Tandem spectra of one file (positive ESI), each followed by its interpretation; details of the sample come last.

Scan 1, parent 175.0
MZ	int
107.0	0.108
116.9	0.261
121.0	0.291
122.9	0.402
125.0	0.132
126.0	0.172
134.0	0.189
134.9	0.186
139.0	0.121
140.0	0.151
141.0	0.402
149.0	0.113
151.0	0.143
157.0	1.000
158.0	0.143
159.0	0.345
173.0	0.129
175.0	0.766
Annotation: Likely inorganic or metal-containing ion. RT = 1.1 min

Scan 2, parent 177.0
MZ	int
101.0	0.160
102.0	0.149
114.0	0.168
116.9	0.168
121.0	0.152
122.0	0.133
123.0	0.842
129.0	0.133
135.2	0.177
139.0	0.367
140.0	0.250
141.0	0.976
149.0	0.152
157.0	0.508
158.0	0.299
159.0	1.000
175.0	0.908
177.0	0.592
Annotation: Likely inorganic or metal-containing ion. RT = 1.4 min

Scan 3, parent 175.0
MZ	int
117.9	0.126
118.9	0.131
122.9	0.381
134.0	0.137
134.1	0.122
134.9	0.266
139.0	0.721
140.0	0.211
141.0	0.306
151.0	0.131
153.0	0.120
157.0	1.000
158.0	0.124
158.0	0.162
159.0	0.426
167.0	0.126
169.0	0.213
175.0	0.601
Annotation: Likely inorganic or metal-containing ion. RT = 1.7 min

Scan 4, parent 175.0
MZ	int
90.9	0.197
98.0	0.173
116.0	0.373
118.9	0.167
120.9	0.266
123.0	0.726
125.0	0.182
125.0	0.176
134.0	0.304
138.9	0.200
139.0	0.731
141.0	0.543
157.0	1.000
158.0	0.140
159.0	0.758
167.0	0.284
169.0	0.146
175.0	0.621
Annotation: Likely inorganic or metal-containing ion. RT = 2.2 min

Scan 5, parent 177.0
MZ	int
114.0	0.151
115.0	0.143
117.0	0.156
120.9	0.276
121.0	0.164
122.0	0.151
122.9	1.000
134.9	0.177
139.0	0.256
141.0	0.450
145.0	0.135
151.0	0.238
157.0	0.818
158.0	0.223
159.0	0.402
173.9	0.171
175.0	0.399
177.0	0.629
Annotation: Likely inorganic or metal-containing ion. RT = 2.4 min

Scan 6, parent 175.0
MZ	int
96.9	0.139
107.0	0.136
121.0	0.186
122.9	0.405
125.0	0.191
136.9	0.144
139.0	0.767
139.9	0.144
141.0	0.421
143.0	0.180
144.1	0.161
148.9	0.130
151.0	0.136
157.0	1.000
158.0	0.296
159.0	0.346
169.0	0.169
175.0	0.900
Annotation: Likely inorganic or metal-containing ion. RT = 2.7 min

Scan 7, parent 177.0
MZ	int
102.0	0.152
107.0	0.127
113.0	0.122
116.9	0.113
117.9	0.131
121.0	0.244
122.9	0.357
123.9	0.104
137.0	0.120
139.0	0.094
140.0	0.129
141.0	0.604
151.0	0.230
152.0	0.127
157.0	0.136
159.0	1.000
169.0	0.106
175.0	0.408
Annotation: Likely inorganic or metal-containing ion. RT = 2.9 min

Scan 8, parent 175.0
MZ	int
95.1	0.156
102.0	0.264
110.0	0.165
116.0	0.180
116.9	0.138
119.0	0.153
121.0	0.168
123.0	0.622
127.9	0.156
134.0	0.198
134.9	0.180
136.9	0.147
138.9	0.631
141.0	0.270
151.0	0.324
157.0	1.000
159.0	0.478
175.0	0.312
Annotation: Likely inorganic or metal-containing ion. RT = 3.5 min

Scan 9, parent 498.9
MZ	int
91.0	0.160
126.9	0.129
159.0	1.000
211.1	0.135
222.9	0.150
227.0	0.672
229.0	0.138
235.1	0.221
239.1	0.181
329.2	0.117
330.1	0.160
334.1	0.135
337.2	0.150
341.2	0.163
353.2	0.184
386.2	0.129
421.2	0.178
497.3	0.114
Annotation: Likely inorganic or metal-containing ion. This scan alone may not settle the call. RT = 9.2 min

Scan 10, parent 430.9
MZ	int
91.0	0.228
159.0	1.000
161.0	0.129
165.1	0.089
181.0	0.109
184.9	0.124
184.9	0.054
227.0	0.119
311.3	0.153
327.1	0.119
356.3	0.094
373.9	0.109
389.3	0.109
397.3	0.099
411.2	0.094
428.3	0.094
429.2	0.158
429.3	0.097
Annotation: Likely inorganic or metal-containing ion. This scan alone may not settle the call. RT = 9.4 min

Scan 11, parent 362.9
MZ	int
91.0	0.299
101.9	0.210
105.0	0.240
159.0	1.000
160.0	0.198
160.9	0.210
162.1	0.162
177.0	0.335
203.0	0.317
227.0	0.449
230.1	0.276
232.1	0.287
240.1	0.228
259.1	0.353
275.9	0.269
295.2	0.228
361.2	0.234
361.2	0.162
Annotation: Likely inorganic or metal-containing ion. This scan alone may not settle the call. RT = 9.8 min

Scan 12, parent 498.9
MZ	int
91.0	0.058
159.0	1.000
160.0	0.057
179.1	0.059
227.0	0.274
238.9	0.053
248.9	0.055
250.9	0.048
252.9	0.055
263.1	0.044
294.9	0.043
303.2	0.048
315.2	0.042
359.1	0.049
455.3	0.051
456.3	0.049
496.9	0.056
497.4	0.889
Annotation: Likely inorganic or metal-containing ion. This scan alone may not settle the call. RT = 9.8 min

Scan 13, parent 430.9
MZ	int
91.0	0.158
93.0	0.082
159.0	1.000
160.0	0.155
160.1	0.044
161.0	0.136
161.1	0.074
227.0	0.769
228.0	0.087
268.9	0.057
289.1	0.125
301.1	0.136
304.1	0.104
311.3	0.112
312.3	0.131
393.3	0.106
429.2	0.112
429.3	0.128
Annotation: Likely inorganic or metal-containing ion. RT = 10.0 min

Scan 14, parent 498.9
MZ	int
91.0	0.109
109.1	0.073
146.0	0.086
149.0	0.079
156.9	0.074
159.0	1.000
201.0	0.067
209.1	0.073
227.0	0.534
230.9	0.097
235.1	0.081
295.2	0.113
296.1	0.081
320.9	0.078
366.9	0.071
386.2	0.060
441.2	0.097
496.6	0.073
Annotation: Likely inorganic or metal-containing ion. This scan alone may not settle the call. RT = 10.3 min

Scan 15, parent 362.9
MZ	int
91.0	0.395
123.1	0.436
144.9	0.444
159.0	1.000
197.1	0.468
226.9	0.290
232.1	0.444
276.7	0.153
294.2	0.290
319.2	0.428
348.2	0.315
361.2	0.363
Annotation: Likely inorganic or metal-containing ion. This scan alone may not settle the call. RT = 10.3 min

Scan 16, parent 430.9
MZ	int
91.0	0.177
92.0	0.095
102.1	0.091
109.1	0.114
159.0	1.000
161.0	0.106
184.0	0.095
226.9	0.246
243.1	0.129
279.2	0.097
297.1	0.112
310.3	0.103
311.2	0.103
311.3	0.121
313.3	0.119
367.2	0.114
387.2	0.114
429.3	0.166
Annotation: Likely inorganic or metal-containing ion. This scan alone may not settle the call. RT = 10.5 min

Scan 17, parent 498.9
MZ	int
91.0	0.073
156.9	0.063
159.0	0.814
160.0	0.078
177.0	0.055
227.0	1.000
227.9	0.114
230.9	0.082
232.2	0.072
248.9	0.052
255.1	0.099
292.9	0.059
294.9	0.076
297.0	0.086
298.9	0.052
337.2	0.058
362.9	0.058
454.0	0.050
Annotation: Likely inorganic or metal-containing ion. RT = 10.8 min

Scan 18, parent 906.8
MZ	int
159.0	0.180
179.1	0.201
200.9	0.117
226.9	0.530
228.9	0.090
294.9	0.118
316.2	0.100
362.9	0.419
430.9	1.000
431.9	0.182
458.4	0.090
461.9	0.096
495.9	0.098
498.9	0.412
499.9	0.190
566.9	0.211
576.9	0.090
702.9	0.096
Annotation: Tentative composition C57H112NO6+. This scan alone may not settle the call. RT = 11.0 min

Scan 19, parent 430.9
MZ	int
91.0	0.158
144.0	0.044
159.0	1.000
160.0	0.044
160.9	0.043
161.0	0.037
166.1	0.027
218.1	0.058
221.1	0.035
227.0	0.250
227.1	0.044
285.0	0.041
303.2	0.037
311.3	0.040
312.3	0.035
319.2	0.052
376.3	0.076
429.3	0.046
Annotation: Likely inorganic or metal-containing ion. RT = 11.1 min

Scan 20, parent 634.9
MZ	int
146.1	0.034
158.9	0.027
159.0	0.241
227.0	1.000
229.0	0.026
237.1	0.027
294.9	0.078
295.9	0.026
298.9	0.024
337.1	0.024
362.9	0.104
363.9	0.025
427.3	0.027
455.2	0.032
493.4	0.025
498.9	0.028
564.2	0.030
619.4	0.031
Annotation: Likely inorganic or metal-containing ion. RT = 11.2 min

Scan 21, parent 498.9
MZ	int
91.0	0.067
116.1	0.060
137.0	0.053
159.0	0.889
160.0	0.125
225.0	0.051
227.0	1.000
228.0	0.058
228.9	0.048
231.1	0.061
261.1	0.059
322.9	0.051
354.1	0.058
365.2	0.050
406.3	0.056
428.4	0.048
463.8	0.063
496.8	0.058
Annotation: Likely inorganic or metal-containing ion. RT = 11.4 min

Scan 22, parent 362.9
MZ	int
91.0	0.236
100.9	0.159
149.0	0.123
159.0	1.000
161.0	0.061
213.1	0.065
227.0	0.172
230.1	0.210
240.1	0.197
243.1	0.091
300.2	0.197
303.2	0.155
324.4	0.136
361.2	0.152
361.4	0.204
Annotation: Likely inorganic or metal-containing ion. This scan alone may not settle the call. RT = 11.4 min

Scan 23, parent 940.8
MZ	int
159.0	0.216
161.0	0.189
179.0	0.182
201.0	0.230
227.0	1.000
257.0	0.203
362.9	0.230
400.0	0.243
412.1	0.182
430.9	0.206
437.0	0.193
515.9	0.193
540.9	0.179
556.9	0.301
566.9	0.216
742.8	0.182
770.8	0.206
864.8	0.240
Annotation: Tentative composition C60H110NO6+. RT = 11.5 min

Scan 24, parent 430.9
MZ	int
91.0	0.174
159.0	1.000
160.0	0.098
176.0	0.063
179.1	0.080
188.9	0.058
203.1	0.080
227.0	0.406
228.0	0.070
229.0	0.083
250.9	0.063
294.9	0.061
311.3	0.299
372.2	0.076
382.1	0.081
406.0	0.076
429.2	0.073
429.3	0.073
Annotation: Likely inorganic or metal-containing ion. RT = 11.6 min

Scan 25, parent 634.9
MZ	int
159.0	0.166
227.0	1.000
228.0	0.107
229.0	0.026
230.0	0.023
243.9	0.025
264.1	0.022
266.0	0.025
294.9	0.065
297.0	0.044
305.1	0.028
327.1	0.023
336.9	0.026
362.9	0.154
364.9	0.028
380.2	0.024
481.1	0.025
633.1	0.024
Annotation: Likely inorganic or metal-containing ion. RT = 11.8 min

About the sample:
Organism or sample type: Acropora yongei
MS platform: maXis
Sample metadata: material: coral tissue extract; extract: 70% methanol; method: C18 UPLC, positive ESI, maXis Q-TOF
Project: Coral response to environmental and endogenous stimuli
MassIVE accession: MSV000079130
